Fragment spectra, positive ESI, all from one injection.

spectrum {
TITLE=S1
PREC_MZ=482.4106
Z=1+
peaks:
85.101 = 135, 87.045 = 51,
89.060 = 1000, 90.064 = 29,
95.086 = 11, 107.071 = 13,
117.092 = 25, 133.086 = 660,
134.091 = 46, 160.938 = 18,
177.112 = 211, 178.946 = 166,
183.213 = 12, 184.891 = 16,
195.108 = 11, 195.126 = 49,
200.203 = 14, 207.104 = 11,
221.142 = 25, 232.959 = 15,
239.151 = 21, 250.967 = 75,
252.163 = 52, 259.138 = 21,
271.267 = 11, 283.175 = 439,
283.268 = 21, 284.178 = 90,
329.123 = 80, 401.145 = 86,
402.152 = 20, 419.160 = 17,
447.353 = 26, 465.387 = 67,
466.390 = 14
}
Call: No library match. No formula scored well. RT 335 s.

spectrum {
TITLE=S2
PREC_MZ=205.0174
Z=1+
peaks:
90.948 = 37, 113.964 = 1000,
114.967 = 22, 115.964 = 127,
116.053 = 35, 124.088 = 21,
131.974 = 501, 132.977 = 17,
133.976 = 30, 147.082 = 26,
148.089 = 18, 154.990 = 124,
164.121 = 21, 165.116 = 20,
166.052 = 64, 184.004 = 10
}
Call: Likely inorganic or metal-containing ion. RT 336 s.

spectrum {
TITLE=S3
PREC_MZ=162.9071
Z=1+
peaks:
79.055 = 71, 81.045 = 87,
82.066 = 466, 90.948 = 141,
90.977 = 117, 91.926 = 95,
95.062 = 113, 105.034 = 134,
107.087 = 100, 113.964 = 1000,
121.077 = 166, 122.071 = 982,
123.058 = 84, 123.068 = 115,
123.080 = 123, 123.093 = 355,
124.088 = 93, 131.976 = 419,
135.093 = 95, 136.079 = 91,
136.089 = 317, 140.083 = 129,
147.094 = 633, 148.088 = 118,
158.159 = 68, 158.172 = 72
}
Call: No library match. No formula scored well. RT 336 s.

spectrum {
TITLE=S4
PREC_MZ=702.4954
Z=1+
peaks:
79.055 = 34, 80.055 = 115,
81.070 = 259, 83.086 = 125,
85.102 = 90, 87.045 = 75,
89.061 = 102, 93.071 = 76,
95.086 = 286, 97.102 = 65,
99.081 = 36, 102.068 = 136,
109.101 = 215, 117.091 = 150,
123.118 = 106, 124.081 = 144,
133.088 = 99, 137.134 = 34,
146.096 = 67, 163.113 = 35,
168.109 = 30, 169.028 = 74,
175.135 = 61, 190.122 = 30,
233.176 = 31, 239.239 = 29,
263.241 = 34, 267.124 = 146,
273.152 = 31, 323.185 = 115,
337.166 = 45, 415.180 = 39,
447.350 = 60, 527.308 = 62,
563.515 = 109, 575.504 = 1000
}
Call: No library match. Ranked ion formulas (unconfirmed): C41H68NO8+ (score 0.55, explains 75%). If right, neutral C41H67NO8, [M+H]+. Assuming C41H68NO8+: fragment formulas: 337.166 C18H25O6+, 323.185 C18H27O5+, 267.124 C14H19O5+, 117.091 C6H13O2+, 109.101 C8H13+, 97.102 C7H13+, 95.086 C7H11+, 93.071 C7H9+, 87.045 C4H7O2+, 85.102 C6H13+, 83.086 C6H11+, 81.070 C6H9+. RT 336 s.

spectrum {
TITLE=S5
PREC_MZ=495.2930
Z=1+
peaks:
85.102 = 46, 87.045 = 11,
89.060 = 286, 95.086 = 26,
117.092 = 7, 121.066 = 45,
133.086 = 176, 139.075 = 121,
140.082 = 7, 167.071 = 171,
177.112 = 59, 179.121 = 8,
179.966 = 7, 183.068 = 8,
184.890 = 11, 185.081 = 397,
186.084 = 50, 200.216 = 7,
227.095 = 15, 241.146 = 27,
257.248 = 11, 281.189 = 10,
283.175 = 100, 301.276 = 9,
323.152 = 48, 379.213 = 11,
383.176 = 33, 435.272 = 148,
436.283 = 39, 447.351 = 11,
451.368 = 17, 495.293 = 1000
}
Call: Best ion formula, uncertain: C25H44NaO8+. This scan alone may not settle the call. RT 336 s.
Fragment ions: 85.102 = C6H13+; 89.060 = C4H9O2+; 95.086 = C7H11+; 133.086 = C6H13O3+; 139.075 = C8H11O2+; 167.071 = C9H11O3+; 177.112 = C8H17O4+; 185.081 = C9H13O4+; 283.175 = C12H27O7+; 435.272 = C23H40NaO6+ (loss of C2H4O2); 495.293 = C25H44NaO8+ precursor

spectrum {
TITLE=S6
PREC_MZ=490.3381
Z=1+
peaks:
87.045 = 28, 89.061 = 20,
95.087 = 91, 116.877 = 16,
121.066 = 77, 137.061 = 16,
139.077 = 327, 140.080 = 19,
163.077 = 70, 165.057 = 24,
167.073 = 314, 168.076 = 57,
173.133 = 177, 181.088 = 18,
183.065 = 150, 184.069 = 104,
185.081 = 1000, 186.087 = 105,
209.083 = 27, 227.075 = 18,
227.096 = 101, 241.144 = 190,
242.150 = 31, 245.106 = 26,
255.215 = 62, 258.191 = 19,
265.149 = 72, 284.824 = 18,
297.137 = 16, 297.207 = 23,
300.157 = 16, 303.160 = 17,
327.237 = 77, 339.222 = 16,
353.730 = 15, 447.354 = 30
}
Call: Ion formula C25H48NO8+; adduct and structure open. Class: Carboxylic acids and derivatives. This scan alone may not settle the call. RT 337 s.
Fragment ions: 95.087 = C7H11+; 167.073 = C12H9N+•; 173.133 = C13H17+; 183.065 = C9H11O4+; 185.081 = C9H13O4+; 227.096 = C14H13NO2+•; 241.144 = C13H21O4+

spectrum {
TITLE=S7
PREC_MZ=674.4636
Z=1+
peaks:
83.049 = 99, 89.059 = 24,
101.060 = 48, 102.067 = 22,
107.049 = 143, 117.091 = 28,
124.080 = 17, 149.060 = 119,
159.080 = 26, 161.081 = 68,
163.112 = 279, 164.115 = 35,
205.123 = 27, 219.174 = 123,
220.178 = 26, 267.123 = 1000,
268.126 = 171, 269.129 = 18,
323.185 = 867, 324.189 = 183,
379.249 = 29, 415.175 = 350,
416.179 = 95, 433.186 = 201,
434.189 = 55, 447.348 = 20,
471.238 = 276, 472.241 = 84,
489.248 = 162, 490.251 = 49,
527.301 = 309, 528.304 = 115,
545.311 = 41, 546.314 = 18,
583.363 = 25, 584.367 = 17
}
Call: [M+NH4]+ of C39H60O8, probably CC(C)(C)c1cc(CCC(=O)OCC(CO)(CO)COC(=O)CCc2cc(C(C)(C)C)c(O)c(C(C)(C)C)c2)cc(C(C)(C)C)c1O. RT 337 s.
Chance of each structure for C39H60O8 [M+NH4]+: CC(C)(C)c1cc(CCC(=O)OCC(CO)(CO)COC(=O)CCc2cc(C(C)(C)C)c(O)c(C(C)(C)C)c2)cc(C(C)(C)C)c1O (76%); none of these (24%)
Fragment ions: 83.049 = C5H7O+; 101.060 = C5H9O2+; 107.049 = C7H7O+ hydroxybenzyl; 149.060 = C9H9O2+; 161.081 = C7H13O4+; 163.112 = C11H15O+; 219.174 = C15H23O+ (*Cc1cc(C(C)(C)C)c(O)c(C(C)(C)C)c1); 267.123 = C14H19O5+; 323.185 = C18H27O5+; 433.186 = C23H29O8+; 489.248 = C27H37O8+; 545.311 = C31H45O8+

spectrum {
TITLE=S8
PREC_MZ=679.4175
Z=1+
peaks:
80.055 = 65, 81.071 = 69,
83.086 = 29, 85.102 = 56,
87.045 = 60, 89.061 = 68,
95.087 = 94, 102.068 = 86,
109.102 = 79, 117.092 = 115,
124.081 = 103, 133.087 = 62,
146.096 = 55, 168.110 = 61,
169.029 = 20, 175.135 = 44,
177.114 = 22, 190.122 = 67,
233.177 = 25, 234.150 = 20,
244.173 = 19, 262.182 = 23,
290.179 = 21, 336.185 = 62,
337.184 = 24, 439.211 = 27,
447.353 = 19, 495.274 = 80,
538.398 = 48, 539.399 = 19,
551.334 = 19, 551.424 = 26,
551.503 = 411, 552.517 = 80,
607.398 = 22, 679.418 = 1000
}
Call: Ion formula C39H60NaO8+; adduct and structure open. This ion alone may not settle the call. RT 337 s.

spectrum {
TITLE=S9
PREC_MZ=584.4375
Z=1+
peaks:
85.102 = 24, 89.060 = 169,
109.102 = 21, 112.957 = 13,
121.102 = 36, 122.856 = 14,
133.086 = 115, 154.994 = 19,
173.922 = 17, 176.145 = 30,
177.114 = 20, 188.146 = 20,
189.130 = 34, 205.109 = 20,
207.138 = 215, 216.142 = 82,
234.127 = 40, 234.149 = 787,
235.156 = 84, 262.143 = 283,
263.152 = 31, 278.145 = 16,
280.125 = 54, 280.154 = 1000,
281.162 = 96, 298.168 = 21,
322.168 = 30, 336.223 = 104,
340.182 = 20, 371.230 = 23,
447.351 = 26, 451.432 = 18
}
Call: Ion formula C29H62NO10+; adduct and structure open. This scan alone may not settle the call. RT 338 s.
Fragment ions: 89.060 = C4H9O2+; 133.086 = C6H13O3+; 207.138 = C13H19O2+; 234.149 = C14H20NO2+; 262.143 = C15H20NO3+; 280.154 = C15H22NO4+

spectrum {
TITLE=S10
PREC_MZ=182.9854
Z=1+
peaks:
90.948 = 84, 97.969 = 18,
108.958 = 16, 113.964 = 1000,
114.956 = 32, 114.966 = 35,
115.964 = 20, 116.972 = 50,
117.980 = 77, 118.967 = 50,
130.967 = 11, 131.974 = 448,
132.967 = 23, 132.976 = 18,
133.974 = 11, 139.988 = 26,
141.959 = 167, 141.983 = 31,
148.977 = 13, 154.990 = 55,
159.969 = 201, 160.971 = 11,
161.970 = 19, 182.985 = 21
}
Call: Likely inorganic or metal-containing ion. RT 338 s.

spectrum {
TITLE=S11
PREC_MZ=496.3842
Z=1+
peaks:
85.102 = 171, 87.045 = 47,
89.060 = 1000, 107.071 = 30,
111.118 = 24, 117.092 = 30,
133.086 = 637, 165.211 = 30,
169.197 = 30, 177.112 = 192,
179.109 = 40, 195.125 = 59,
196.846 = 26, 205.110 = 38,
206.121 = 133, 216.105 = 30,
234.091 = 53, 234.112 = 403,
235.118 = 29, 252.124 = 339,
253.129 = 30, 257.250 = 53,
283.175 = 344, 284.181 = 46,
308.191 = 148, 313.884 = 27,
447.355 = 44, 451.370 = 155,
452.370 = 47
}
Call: Best ion formula, uncertain: C25H54NO8+. This scan alone may not settle the call. RT 338 s.
Chance of each structure for C25H50O8 [M+NH4]+: CCCCCCCCCCCCOCCOCCOCCOCCOCCOCCOC=O (in silico) (10%); none of these (90%)
Fragment ions: 85.102 = C6H13+; 87.045 = C4H7O2+; 89.060 = C4H9O2+; 133.086 = C6H13O3+; 177.112 = C8H17O4+; 283.175 = C12H27O7+

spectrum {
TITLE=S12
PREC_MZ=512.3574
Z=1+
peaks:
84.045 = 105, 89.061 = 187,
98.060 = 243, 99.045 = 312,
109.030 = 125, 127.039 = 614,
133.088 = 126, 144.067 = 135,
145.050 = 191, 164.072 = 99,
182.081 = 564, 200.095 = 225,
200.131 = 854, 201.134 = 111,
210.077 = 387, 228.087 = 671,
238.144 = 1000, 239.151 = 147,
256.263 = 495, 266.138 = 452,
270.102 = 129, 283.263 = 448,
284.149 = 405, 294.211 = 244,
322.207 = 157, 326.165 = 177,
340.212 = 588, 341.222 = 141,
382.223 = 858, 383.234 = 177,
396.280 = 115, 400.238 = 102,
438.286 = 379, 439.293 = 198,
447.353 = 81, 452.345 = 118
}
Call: Best ion formula, uncertain: C28H50NO7+. RT 339 s.
Fragment ions: 84.045 = C4H6NO+; 98.060 = C5H8NO+; 127.039 = C6H7O3+; 145.050 = C6H9O4+; 182.081 = C9H12NO3+; 210.077 = C10H12NO4+; 228.087 = C10H14NO5+; 238.144 = C13H20NO3+; 239.151 = C13H21NO3+•; 256.263 = C16H34NO+; 266.138 = C14H20NO4+; 283.263 = C18H35O2+; 284.149 = C14H22NO5+; 340.212 = C18H30NO5+; 341.222 = C18H31NO5+•; 382.223 = C20H32NO6+; 438.286 = C24H40NO6+ (loss of C4H10O); 439.293 = C24H41NO6+•

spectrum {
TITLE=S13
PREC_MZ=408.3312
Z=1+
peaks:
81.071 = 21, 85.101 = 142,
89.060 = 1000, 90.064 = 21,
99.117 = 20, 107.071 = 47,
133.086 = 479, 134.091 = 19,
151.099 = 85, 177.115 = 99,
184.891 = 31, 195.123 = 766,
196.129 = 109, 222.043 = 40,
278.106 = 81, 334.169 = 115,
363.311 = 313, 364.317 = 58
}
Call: Tentatively 2-[2-[2-(2-dodecoxyethoxy)ethoxy]ethoxy]ethyl formate, CCCCCCCCCCCCOCCOCCOCCOCCOC=O or a related isomer (C21H42O6, [M+NH4]+). RT 340 s.
Chance of each structure for C21H42O6 [M+NH4]+: 2-[2-[2-(2-dodecoxyethoxy)ethoxy]ethoxy]ethyl formate, CCCCCCCCCCCCOCCOCCOCCOCCOC=O (66%); none of these (34%)
Fragment ions: 85.101 = C6H13+; 107.071 = C4H11O3+; 195.123 = C8H19O5+; 363.311 = C20H43O5+ (loss of CH3NO)

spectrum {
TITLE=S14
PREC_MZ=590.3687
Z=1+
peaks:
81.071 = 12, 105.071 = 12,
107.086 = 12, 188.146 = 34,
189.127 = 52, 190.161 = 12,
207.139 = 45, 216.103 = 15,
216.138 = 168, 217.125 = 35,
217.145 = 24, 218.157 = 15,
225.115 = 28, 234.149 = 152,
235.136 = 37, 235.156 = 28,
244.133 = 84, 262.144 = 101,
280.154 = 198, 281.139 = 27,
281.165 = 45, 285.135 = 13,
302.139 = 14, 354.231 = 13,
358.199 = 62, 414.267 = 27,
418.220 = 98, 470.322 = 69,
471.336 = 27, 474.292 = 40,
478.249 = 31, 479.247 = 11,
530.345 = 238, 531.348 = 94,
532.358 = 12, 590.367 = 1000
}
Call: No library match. No formula scored well. Neutral losses: C2H4O2 to 530.345. RT 340 s.

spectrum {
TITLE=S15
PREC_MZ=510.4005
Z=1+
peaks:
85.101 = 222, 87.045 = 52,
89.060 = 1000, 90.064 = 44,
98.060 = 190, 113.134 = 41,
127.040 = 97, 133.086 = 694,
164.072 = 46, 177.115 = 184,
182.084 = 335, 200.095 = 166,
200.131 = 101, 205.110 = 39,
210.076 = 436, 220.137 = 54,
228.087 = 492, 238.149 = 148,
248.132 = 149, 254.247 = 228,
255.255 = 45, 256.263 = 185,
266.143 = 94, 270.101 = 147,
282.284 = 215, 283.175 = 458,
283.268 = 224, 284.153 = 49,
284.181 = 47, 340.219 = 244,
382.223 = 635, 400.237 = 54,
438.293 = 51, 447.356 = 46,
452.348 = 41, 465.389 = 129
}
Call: Best ion formula, uncertain: C26H56NO8+. This scan alone may not settle the call. RT 340 s.

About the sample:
Organism: Zea mays with Bacillus subtilis
MS platform: Q-Exactive
Study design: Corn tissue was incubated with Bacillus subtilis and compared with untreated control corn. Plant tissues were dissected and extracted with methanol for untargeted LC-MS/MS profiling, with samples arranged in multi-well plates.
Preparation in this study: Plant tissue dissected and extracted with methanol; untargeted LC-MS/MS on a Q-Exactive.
Treatment: Bacillus subtilis inoculation
Material: corn plant tissue
Extract: methanol
Data set: Corn-Bacillus Interaction V
